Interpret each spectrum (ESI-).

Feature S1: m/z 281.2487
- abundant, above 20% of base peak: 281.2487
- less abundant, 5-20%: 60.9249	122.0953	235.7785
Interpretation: Composition C18H33O2-; not identified further. RT 18.2 min. Collision energy 77.

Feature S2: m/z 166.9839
- abundant, above 20% of base peak: 76.9704 [CHO2S- (loss of C3H6OS)]	148.9733 [C4H5O2S2- (loss of H2O)]	166.9842 [C4H7O3S2- (precursor)]
- less abundant, 5-20%: 80.8930	81.0043
Interpretation: Ion formula probably C4H7O3S2-. This scan alone may not settle the call. (p = 0.88). RT 18.2 min. Collision energy 77.
Possible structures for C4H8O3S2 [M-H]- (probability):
  2,3-bis(sulfanyl)oxolane-2,4-diol, OC1COC(O)(S)C1S (0.05)
  CSS(=O)(=O)C=CCO (in silico) (0.04)
  2-hydroxy-2-(2-sulfanylethylsulfanyl)acetic acid, O=C(O)C(O)SCCS (0.03)
  none of these (0.88)

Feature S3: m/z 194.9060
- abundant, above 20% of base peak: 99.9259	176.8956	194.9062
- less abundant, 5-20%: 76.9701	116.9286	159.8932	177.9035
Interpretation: Likely inorganic or metal-containing ion. (p = 0.80). RT 18.2 min. Collision energy 77.

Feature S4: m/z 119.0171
- abundant, above 20% of base peak: 76.9702 [CHO2S- (loss of C3H6)]	119.0172 [C4H7O2S- (precursor)]
- less abundant, 5-20%: 60.9754 [CHOS- (loss of C3H6O)]	101.0068 [C4H5OS- (loss of H2O)]
- low abundance, below 5%: 59.9673
Interpretation: Ion formula probably C4H7O2S-. (p = 0.51). RT 18.2 min. Collision energy 77.

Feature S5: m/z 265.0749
- abundant, above 20% of base peak: 59.0138 [C2H3O2-]	96.9607 [HO4S-]
- less abundant, 5-20%: 98.0621
Interpretation: Ion formula probably C10H17O6S-. (p = 0.89). RT 18.2 min. Collision energy 77.

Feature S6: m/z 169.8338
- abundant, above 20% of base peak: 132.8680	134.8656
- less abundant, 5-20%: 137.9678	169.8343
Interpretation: Likely inorganic or metal-containing ion. This scan alone may not settle the call. (p = 0.78). RT 18.2 min. Collision energy 77.

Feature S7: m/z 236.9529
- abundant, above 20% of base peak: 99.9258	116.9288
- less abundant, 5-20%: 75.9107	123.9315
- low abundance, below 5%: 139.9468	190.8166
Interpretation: Likely inorganic or metal-containing ion. This scan alone may not settle the call. (p = 0.78). RT 18.2 min. Collision energy 77.

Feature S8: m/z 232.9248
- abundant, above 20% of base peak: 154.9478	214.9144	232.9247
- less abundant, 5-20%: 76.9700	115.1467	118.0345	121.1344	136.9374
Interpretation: Likely inorganic or metal-containing ion. (p = 0.80). RT 18.2 min. Collision energy 77.

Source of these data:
Source: Escherichia coli
Acquired on: Thermo Orbitrap Exploris 240
Preparation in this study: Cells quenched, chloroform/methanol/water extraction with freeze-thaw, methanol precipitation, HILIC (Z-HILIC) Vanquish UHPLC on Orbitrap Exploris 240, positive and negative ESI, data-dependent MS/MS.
Time: 2 h
Material: bacterial cell pellet
Strain: clinical isolate
Dose: 4x MIC
Title: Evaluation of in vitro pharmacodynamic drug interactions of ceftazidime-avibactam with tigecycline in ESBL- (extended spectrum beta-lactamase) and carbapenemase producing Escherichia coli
